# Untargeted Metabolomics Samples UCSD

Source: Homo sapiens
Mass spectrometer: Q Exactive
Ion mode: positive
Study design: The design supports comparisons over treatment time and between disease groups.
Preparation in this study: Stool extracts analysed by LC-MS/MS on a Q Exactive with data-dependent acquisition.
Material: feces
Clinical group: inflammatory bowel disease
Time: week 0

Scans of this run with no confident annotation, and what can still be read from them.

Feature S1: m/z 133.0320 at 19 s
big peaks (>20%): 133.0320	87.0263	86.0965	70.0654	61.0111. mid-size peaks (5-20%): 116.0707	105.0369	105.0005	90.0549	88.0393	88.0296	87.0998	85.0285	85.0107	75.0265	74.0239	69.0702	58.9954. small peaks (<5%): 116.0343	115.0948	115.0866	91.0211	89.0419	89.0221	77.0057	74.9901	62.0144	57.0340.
Neutral losses: CH2O2 to 87.0263, CH4S to 85.0285. By mass alone: 85.0285 C4H5O2+, 69.0702 C5H9+. No formula scored well. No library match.

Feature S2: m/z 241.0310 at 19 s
big peaks (>20%): 241.0310 [precursor]	151.9835 [C3H6NO2S2+ loss of C3H7NO2]	126.0663	122.0271 [C3H8NO2S+]	120.0115 [C3H6NO2S+]	84.0809 [C5H10N+]	74.0238 [C2H4NO2+]. mid-size peaks (5-20%): 224.1028	196.1082	196.0971	195.0261 [C5H11N2O2S2+ loss of CH2O2]	194.0814	182.1291	178.0976	177.9992 [C5H8NO2S2+ loss of CH5NO2]	156.0767	153.9991 [C3H8NO2S2+ loss of C3H5NO2]	137.0460 [C5H13S2+]	128.1071	110.0713	89.0420 [C4H9S+]	88.0392 [C3H6NO2+]	86.0965 [C5H12N+]	84.0444 [C4H6NO+]	74.0061 [C2H4NS+]	72.0810 [C4H10N+]	70.0654 [C4H8N+]	58.0655 [C3H8N+].
Likely Cystine, NC(CSSCC(N)C(=O)O)C(=O)O (C6H12N2O4S2, [M+H]+). Confidence 0.82.
Candidates for C6H12N2O4S2 [M+H]+, with the chance of each: 0.82 Cystine, NC(CSSCC(N)C(=O)O)C(=O)O; 0.18 not listed

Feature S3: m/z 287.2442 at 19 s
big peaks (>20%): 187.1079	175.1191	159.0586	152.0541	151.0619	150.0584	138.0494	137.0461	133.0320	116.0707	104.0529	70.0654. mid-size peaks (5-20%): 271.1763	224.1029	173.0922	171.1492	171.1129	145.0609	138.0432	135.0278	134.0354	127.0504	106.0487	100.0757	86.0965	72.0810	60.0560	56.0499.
Composition C14H31N4O2+; not identified further. A better scan would help confirm this.

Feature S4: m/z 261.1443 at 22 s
big peaks (>20%): 216.0325	148.0606 [C5H10NO4+]	136.0760 [C8H10NO+]	86.0965 [C5H12N+]. mid-size peaks (5-20%): 261.1444 [precursor]	87.0998	85.0285 [C4H5O2+]	84.0809 [C5H10N+]. small peaks (<5%): 217.0360	182.0813	175.1080	165.0547	147.1130	147.0442	145.0610	139.0391	137.0793	132.1021 [C6H14NO2+]	130.0865	130.0501 [C5H8NO3+]	129.1024 [C6H13N2O+]	119.0493	118.0864	117.0660	102.0550	84.0445	72.0810 [C4H10N+]	60.0448.
Likely Leu-Glu, CC(C)CC(N)C(=O)NC(CCC(=O)O)C(=O)O or a close isomer (C11H20N2O5, [M+H]+). Confidence 0.70.
Candidates for C11H20N2O5 [M+H]+, with the chance of each: 0.16 Isoleucylglutamate, CCC(C)C(N)C(=O)NC(CCC(=O)O)C(=O)O; 0.08 Leu-Glu, CC(C)CC(N)C(=O)NC(CCC(=O)O)C(=O)O; 0.76 not listed

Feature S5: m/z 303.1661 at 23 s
big peaks (>20%): 223.1077 [C11H15N2O3+ loss of CH8N2O2]	204.0320	186.0876 [C7H12N3O3+]	158.0924 [C6H12N3O2+]	141.0661 [C6H9N2O2+]	110.0714 [C5H8N3+]	86.0965 [C5H12N+]	72.0810 [C4H10N+]. mid-size peaks (5-20%): 269.1131	227.1026 [C10H15N2O4+ loss of C2H8N2O]	199.1082 [C9H15N2O3+]	189.1236 [C8H17N2O3+]	187.1081 [C8H15N2O3+]	175.1078 [C7H15N2O3+]	159.0957	158.0262	148.0606 [C5H10NO4+]	130.0501 [C5H8NO3+]	124.0395 [C6H6NO2+]	118.0863 [C5H12NO2+]	116.0707 [C5H10NO2+]	115.0503 [C4H7N2O2+]	113.0710 [C5H9N2O+]	99.0553 [C4H7N2O+]	89.9637	88.0393 [C3H6NO2+]	87.0553 [C3H7N2O+]	70.0654 [C4H8N+].
Tentatively Asn-Ala-Val, CC(NC(=O)C(N)CC(N)=O)C(=O)NC(C(=O)O)C(C)C or a related isomer (C12H22N4O5, [M+H]+). Confidence 0.61.
Candidates for C12H22N4O5 [M+H]+, with the chance of each: 0.61 Asn-Ala-Val, CC(NC(=O)C(N)CC(N)=O)C(=O)NC(C(=O)O)C(C)C; 0.39 not listed

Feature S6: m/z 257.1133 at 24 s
big peaks (>20%): 257.1130 [precursor]	240.0865 [C11H14NO5+ loss of NH3]	125.0711 [C6H9N2O+]. mid-size peaks (5-20%): 197.1191	132.1021 [C6H14NO2+]	108.0444 [C6H6NO+]	104.1070 [C5H14NO+]	86.0964 [C5H12N+]. small peaks (<5%): 241.0903	234.0645	216.0542	213.0806	198.1212	198.0876	196.1167	156.0765	149.0234 [C8H5O3+]	146.0271	126.0744	115.9641	110.0714	97.0284	87.0441 [C4H7O2+]	84.9598	84.0808 [C5H10N+]	84.0445	82.0652 [C5H8N+]	70.0653 [C4H8N+].
[M+H]+ of C11H16N2O5; best candidate, uncertain: 1-(beta-Ribofuranosyl)-1,4-dihydronicotinamide, NC(=O)C1=CN(C2OC(CO)C(O)C2O)C=CC1. Confidence 0.51.
Candidates for C11H16N2O5 [M+H]+, with the chance of each: 0.51 1-(beta-Ribofuranosyl)-1,4-dihydronicotinamide, NC(=O)C1=CN(C2OC(CO)C(O)C2O)C=CC1; 0.04 O=C(NC1OC(CO)C(O)C1O)C1=CN=CCC1; 0.45 not listed

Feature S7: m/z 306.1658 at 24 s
big peaks (>20%): 201.1237 [C9H17N2O3+]	173.1287 [C8H17N2O2+]	86.0965 [C5H12N+]. mid-size peaks (5-20%): 288.1555 [C12H22N3O5+ loss of H2O]	219.1339 [C9H19N2O4+ loss of C3H5NO2]	189.0872 [C7H13N2O4+]	174.1320	161.0921 [C6H13N2O3+]	143.0817 [C6H11N2O2+]	118.0864 [C5H12NO2+]	116.0707 [C5H10NO2+]	98.0601 [C5H8NO+]	87.0553 [C3H7N2O+]	72.0810 [C4H10N+]	60.0448 [C2H6NO+]. small peaks (<5%): 290.1232	229.1184	203.0665	202.1272	183.1131	171.0766	132.1021	128.1071	110.0714	106.0499	87.0998	84.0445	74.0603 [C3H8NO+].
Tentatively Ser-Thr-Val, CC(C)C(NC(=O)C(NC(=O)C(N)CO)C(C)O)C(=O)O or a related isomer (C12H23N3O6, [M+H]+). Confidence 0.52.
Candidates for C12H23N3O6 [M+H]+, with the chance of each: 0.36 Ser-Thr-Val, CC(C)C(NC(=O)C(NC(=O)C(N)CO)C(C)O)C(=O)O; 0.64 not listed

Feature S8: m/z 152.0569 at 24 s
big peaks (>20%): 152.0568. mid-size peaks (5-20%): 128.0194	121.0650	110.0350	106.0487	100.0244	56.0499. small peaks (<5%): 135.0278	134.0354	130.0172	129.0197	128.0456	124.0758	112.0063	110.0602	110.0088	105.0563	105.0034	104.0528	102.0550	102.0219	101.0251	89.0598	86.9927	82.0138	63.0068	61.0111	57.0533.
Composition C5H6N5O+; not identified further.

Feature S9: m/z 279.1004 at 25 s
big peaks (>20%): 262.1290	213.0872 [C9H13N2O4+ loss of CH6OS]	167.0816 [C8H11N2O2+]	150.0585 [C5H12NO2S+]	133.0610 [C4H9N2O3+]	120.0810 [C8H10N+]	84.0445 [C4H6NO+]. mid-size peaks (5-20%): 263.1028	261.0901 [C10H17N2O4S+ loss of H2O]	244.1179	235.1804	216.1233 [C10H18NO4+ loss of HNOS]	215.0852 [C9H15N2O2S+ loss of CH2O2 + H2O]	194.0773	151.1230 [C9H15N2+]	133.0320 [C5H9O2S+]	130.0865 [C6H12NO2+]	130.0501 [C5H8NO3+]	118.0864 [C5H12NO2+]	104.0529 [C4H10NS+]	102.0550 [C4H8NO2+]	101.0710 [C4H9N2O+]	86.0965 [C5H12N+]	84.0809 [C5H10N+]	72.0810 [C4H10N+]	70.0655 [C4H8N+]	56.0499 [C3H6N+]. small peaks (<5%): 87.0554 [C3H7N2O+].
Tentatively Glu-Met, CSCCC(NC(=O)C(N)CCC(=O)O)C(=O)O or a related isomer (C10H18N2O5S, [M+H]+). Confidence 0.54.
Candidates for C10H18N2O5S [M+H]+, with the chance of each: 0.54 Glu-Met, CSCCC(NC(=O)C(N)CCC(=O)O)C(=O)O; 0.46 not listed

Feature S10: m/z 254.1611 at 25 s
big peaks (>20%): 254.1611 [precursor]	195.1132 [C10H15N2O2+ loss of CH5N3]. mid-size peaks (5-20%): 237.1345 [C11H17N4O2+ loss of NH3]	196.1167	194.1292 [C10H16N3O+ loss of CH4N2O]	167.1180 [C9H15N2O+ loss of C2H5N3O]. small peaks (<5%): 212.1395	166.1340	125.0711	98.0601	70.0653.
Tentatively Verpacamide A, NC(N)=NCCCC1NC(=O)C2CCCN2C1=O or a related isomer (C11H19N5O2, [M+H]+). Likely class: Carboxylic acids and derivatives. Confidence 0.60.
Candidates for C11H19N5O2 [M+H]+, with the chance of each: 0.60 Verpacamide A, NC(N)=NCCCC1NC(=O)C2CCCN2C1=O; 0.40 not listed

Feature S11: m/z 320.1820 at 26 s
big peaks (>20%): 215.1391 [C10H19N2O3+]	187.1445 [C9H19N2O2+]	86.0965 [C5H12N+]. mid-size peaks (5-20%): 188.1479	150.0585	132.1022 [C6H14NO2+]	101.0711 [C4H9N2O+]	84.0809 [C5H10N+]	84.0445 [C4H6NO+]	74.0603 [C3H8NO+]	72.0811 [C4H10N+]. small peaks (<5%): 261.1229	216.1424	199.0537	183.1133 [C9H15N2O2+]	173.0558	156.0769	145.0609	143.1182 [C7H15N2O+]	142.1231 [C8H16NO+]	130.0502	118.0864	116.0707	110.0715	104.0529	102.0551	70.0655 [C4H8N+]	56.0499.
Likely formula C13H25N3O6 ([M+H]+, ion C13H26N3O6+). Likely class: Polypeptides. Confidence 0.97.
Candidates for C13H25N3O6 [M+H]+, with the chance of each: 0.06 Thr-Leu-Ser, CC(C)CC(NC(=O)C(N)C(C)O)C(=O)NC(CO)C(=O)O; 0.04 Thr-Ile-Ser, CCC(C)C(NC(=O)C(N)C(C)O)C(=O)NC(CO)C(=O)O; 0.90 not listed

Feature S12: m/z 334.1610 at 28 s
big peaks (>20%): 201.1237 [C9H17N2O3+]	173.1287 [C8H17N2O2+]	86.0965 [C5H12N+]. mid-size peaks (5-20%): 229.1182 [C10H17N2O4+]	187.1444 [C9H19N2O2+]	174.1319	118.0863 [C5H12NO2+]	87.0553 [C3H7N2O+]	72.0810 [C4H10N+]	60.0448 [C2H6NO+]. small peaks (<5%): 247.1285	217.0820	215.1390	202.1272	199.1445	183.1131	171.1493 [C9H19N2O+]	171.0766	159.0763	155.1179	150.0586	141.1025	128.1072 [C7H14NO+]	101.0710	88.0393	87.0998	74.0603	70.0654 [C4H8N+].
Likely formula C13H23N3O7 ([M+H]+, ion C13H24N3O7+). Confidence 0.98.
Candidates for C13H23N3O7 [M+H]+, with the chance of each: 0.11 Ser-Leu-Asp, CC(C)CC(NC(=O)C(N)CO)C(=O)NC(CC(=O)O)C(=O)O; 0.03 Ser-Ile-Asp, CCC(C)C(NC(=O)C(N)CO)C(=O)NC(CC(=O)O)C(=O)O; 0.86 not listed

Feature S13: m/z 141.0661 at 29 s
big peaks (>20%): 123.0554 [C6H7N2O+ loss of H2O]	113.9638. mid-size peaks (5-20%): 141.0661 [precursor]	131.9745	124.0588	95.0604 [C5H7N2+ loss of CH2O2]	90.9477	81.0449 [C4H5N2+ loss of C2H4O2]	72.9374	56.9427. small peaks (<5%): 130.9666	118.9428	97.9688.
Best ion formula, uncertain: C6H9N2O2+. Confidence 0.59.
Candidates for C6H8N2O2 [M+H]+, with the chance of each: 0.33 imidazole propionate, O=C(O)CCc1c[nH]cn1; 0.67 not listed

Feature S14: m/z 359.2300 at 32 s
big peaks (>20%): 185.1651 [C10H21N2O+]	147.0766 [C5H11N2O3+]	130.0501 [C5H8NO3+]	86.0965 [C5H12N+]	72.0810 [C4H10N+]. mid-size peaks (5-20%): 260.1606 [C11H22N3O4+ loss of C5H9NO]	213.1600 [C11H21N2O2+]	148.0799	129.1024 [C6H13N2O+]	110.0715 [C5H8N3+]	84.0809 [C5H10N+]	84.0445 [C4H6NO+]	70.0654 [C4H8N+]. small peaks (<5%): 261.1638	242.1500	230.1141	215.1392	203.1028	197.1650	196.1447	195.0879	186.1684	131.0534	120.0810	120.0656	116.0708	101.0711 [C4H9N2O+]	87.0998.
Likely formula C16H30N4O5 ([M+H]+, ion C16H31N4O5+). Confidence 0.97.
Candidates for C16H30N4O5 [M+H]+, with the chance of each: 0.21 Val-Leu-Gln, CC(C)CC(NC(=O)C(N)C(C)C)C(=O)NC(CCC(N)=O)C(=O)O; 0.12 Val-Ile-Gln, CCC(C)C(NC(=O)C(N)C(C)C)C(=O)NC(CCC(N)=O)C(=O)O; 0.67 not listed

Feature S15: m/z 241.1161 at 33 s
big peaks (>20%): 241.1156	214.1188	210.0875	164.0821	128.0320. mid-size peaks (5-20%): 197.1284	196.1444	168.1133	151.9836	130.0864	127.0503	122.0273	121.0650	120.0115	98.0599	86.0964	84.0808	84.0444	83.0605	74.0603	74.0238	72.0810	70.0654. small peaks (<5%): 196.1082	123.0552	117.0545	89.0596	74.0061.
Composition C9H18N2NaO4+; not identified further. A better scan would help confirm this.

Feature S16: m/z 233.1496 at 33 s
big peaks (>20%): 187.1443 [C9H19N2O2+ loss of CH2O2]	132.1021 [C6H14NO2+]	86.0965 [C5H12N+]	74.0602 [C3H8NO+]. mid-size peaks (5-20%): 233.1495 [precursor]	215.1390 [C10H19N2O3+ loss of H2O]	101.0710 [C4H9N2O+]	56.0499 [C3H6N+]. small peaks (<5%): 188.1478	169.1335	143.1181	142.1228	133.1054	87.0998	84.0444	75.0636	58.0656.
Likely formula C10H20N2O4 ([M+H]+, ion C10H21N2O4+). Likely class: Carboxylic acids and derivatives. Confidence 0.99.
Candidates for C10H20N2O4 [M+H]+, with the chance of each: 0.30 Threonylleucine, CC(C)CC(NC(=O)C(N)C(C)O)C(=O)O; 0.10 Thr-Ile, CCC(C)C(NC(=O)C(N)C(C)O)C(=O)O; 0.60 not listed

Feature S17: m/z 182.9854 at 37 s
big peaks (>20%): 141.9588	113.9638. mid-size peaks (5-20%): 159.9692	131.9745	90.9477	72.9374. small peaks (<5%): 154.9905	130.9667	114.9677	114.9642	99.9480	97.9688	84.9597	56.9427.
Reads as inorganic or metal-containing ion. Confidence 0.80.

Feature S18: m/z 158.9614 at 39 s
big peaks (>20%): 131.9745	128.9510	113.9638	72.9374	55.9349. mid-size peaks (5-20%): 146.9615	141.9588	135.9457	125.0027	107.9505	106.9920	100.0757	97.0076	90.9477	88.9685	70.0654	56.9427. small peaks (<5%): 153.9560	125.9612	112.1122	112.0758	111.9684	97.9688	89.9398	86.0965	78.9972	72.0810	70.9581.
Reads as inorganic or metal-containing ion. Confidence 0.80.

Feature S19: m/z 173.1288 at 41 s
big peaks (>20%): 173.1287 [precursor]	131.1181 [C6H15N2O+ loss of C2H2O]	127.1232 [C7H15N2+ loss of CH2O2]	114.0915 [C6H12NO+ loss of C2H5NO]	86.0965 [C5H12N+ loss of C3H5NO2]. mid-size peaks (5-20%): 157.0228	156.1018 [C8H14NO2+ loss of NH3]	150.0145	149.9615	132.1021 [C6H14NO2+ loss of C2H3N]	131.9512	128.9509	127.0867 [C6H11N2O+ loss of C2H6O]	116.0707 [C5H10NO2+ loss of C3H7N]	97.0648 [C6H9O+ loss of C2H8N2O]	87.0998	84.0809 [C5H10N+ loss of C3H7NO2]	72.0810 [C4H10N+]	70.0654 [C4H8N+]	69.0701 [C5H9+]	60.0560. small peaks (<5%): 149.9405	131.9298	126.9721	125.9644	122.0194	113.1075 [C6H13N2+ loss of C2H4O2]	90.9476.
Likely formula C8H16N2O2 ([M+H]+, ion C8H17N2O2+). A better scan would help confirm this. Confidence 0.80.
